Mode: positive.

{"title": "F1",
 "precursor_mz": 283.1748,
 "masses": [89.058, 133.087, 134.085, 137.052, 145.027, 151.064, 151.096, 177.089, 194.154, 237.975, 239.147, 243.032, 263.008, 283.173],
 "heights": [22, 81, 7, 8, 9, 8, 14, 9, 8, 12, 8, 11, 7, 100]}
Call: [M+H]+ of C12H26O7; a weak lead is Hexaethylene glycol, OCCOCCOCCOCCOCCOCCO or something close to it. Retention 1.5 min.
Chance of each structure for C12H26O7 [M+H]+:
Hexaethylene glycol, OCCOCCOCCOCCOCCOCCO 0.33
other 0.67
Fragment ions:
89.058: C4H9O2+ (loss of C8H18O5)
133.087: C6H13O3+ (loss of C6H14O4)
151.096: C6H15O4+ (loss of C6H12O3)
239.147: C10H23O6+ (loss of C2H4O)
283.173: C12H27O7+ (precursor)

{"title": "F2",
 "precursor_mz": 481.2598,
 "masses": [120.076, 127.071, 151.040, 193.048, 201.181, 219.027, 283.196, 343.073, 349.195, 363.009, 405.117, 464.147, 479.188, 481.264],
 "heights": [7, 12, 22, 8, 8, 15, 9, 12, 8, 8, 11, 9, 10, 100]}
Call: Ion formula probably C20H42NaO11+. Another ion of the same compound would help confirm this. Retention 2.1 min.

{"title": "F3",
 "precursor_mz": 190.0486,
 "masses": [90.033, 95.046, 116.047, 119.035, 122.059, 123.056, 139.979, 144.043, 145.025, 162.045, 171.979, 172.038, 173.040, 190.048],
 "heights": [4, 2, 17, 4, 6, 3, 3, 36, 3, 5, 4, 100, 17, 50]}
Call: [M+H]+ of C10H7NO3, probably Kynurenic acid, O=C(O)c1cc(=O)c2ccccc2[nH]1. Retention 2.3 min.
Chance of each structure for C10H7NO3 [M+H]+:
Kynurenic acid, O=C(O)c1cc(=O)c2ccccc2[nH]1 0.74
8-hydroxy-2-quinolinecarboxylic acid, O=C(O)c1ccc2cccc(O)c2n1 0.04
other 0.22
Fragment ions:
144.043: C9H6NO+ (loss of CH2O2)
172.038: C10H6NO2+ (loss of H2O)
190.048: C10H8NO3+ (precursor)

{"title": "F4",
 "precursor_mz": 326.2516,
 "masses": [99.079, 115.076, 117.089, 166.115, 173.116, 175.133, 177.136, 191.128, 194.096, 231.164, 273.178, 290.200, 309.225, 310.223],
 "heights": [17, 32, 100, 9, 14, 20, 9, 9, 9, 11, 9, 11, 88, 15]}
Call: Ion formula probably C15H36NO6+. A better scan would help confirm this. Retention 3.0 min.
Fragment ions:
99.079: C6H11O+
115.076: C6H11O2+
173.116: C9H17O3+ (loss of C6H19NO3)
175.133: C9H19O3+ (loss of C6H17NO3)
309.225: C15H33O6+ (loss of NH3)
310.223: C14H32NO6+ (loss of CH4)

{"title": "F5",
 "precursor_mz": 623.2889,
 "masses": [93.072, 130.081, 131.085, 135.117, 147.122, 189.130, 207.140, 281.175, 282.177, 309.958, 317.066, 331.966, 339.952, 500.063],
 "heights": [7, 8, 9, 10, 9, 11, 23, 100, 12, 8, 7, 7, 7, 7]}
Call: By mass alone: 135.117 C10H15+, 131.085 C10H11+. Retention 3.4 min.

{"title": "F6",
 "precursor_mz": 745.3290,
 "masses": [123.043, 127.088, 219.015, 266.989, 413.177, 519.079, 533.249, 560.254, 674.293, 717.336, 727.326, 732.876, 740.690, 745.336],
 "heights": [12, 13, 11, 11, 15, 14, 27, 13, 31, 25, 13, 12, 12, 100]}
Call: Tentative formulas, best first: C42H53N2O6S2+ 0.10. Neutral losses: CO to 717.336. Retention 3.5 min.

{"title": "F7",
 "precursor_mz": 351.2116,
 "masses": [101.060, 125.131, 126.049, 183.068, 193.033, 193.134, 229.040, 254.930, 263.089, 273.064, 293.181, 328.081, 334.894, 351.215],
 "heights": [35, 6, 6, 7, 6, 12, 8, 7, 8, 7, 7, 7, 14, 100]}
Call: By mass alone: 125.131 C9H17+. Retention 4.2 min.

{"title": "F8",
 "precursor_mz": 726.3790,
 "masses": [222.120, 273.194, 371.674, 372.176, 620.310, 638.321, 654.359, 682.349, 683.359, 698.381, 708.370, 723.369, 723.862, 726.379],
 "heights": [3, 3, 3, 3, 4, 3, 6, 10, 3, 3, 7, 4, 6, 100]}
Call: Ion formula probably C34H53N7NaO9+. Retention 4.5 min.
Fragment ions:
698.381: C33H53N7NaO8+ (loss of CO)
708.370: C34H51N7NaO8+ (loss of H2O)
726.379: C34H53N7NaO9+ (precursor)

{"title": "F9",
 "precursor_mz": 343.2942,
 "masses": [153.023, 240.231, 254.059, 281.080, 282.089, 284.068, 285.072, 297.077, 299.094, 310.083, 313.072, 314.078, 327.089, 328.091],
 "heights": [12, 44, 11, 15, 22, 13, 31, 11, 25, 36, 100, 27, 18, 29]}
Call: Composition C19H39N2O3+; not identified further. Much of the strong signal is not assigned to this ion. Retention 5.3 min.

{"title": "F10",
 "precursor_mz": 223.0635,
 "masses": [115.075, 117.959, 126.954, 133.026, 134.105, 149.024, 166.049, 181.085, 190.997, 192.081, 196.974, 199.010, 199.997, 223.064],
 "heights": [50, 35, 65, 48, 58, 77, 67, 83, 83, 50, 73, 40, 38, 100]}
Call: Likely metal adduct ion. A better scan would help confirm this. Retention 5.4 min.

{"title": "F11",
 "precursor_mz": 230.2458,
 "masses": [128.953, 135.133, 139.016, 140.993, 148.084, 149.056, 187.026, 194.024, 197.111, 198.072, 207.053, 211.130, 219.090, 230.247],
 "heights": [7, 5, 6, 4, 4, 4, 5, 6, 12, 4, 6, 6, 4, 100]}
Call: Ion formula probably C14H32NO+. A better scan would help confirm this. Retention 5.9 min.

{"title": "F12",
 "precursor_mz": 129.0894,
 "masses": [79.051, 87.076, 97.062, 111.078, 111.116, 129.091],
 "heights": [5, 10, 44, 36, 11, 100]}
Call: Neutral losses: H2O to 111.078. Retention 6.2 min.

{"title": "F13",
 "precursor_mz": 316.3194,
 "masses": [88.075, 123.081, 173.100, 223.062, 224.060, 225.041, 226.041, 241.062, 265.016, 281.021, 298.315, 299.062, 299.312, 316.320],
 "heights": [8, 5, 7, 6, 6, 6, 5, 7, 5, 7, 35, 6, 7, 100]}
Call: By mass alone: 88.075 C4H10NO+. Retention 6.9 min.

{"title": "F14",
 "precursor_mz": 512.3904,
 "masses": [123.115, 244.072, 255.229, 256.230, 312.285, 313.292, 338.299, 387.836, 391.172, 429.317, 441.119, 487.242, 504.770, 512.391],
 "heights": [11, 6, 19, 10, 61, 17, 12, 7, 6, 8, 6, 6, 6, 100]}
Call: Ion formula probably C29H54NO6+. A better scan would help confirm this. Retention 7.7 min.

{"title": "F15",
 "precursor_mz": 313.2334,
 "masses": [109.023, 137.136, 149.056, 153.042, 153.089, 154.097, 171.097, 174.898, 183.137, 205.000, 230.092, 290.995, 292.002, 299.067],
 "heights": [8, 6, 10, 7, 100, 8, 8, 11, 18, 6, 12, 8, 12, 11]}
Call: [M+Na]+ of C16H34O4; best candidate, uncertain: Luperox 101, CC(C)(C)OOC(C)(C)CCC(C)(C)OOC(C)(C)C. Another ion of the same compound would help confirm this. Retention 7.9 min.
Fragment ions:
153.089: C7H14NaO2+ (loss of C9H20O2)

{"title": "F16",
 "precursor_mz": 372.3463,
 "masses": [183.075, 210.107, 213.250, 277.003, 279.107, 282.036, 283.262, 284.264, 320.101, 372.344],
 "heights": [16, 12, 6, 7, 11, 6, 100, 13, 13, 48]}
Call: Ion formula probably C22H46NO3+. Retention 8.1 min.
Fragment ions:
283.262: C18H35O2+ (loss of C4H11NO)
372.344: C22H46NO3+ (precursor)

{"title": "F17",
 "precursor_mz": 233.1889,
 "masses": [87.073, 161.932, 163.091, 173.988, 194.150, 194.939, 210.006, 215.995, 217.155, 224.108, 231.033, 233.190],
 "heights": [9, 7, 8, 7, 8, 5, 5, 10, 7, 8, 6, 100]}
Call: Ion formula probably C16H25O+. A better scan would help confirm this. Retention 8.7 min.

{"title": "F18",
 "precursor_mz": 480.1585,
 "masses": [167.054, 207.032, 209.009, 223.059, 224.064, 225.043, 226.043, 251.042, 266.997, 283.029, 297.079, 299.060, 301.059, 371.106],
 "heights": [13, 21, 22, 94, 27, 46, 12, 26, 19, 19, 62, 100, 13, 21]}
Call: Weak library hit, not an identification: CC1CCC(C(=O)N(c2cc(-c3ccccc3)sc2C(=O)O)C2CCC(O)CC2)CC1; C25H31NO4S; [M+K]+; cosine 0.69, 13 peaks. Retention 9.2 min.

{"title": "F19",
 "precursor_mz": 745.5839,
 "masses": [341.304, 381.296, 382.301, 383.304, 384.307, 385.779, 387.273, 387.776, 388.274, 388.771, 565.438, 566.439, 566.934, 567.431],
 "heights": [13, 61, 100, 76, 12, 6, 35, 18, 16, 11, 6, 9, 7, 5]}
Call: Tentative formulas, best first: C41H82N2O7P+ 0.29. Retention 10.5 min.

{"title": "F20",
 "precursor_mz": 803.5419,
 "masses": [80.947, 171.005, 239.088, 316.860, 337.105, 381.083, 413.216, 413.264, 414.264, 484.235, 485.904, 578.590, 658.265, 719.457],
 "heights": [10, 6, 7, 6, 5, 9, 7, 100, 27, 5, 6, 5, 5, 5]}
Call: Ion formula probably C48H76NaO8+. Retention 11.6 min.
Fragment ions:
239.088: C10H16NaO5+
413.264: C24H38NaO4+

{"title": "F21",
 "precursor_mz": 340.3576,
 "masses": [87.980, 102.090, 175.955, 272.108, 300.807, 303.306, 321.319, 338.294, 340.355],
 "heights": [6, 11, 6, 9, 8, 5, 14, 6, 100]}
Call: Ion formula probably C22H46NO+. A better scan would help confirm this. Retention 12.2 min.

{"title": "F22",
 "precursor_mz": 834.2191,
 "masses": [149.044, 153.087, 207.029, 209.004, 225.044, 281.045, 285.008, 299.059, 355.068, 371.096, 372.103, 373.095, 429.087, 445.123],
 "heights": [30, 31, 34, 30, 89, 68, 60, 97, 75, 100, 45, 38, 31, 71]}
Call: Likely siloxane background ion. A better scan would help confirm this. Retention 12.6 min.

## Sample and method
Sample origin: Citrus sinensis
Acquired on: maXis 4G
This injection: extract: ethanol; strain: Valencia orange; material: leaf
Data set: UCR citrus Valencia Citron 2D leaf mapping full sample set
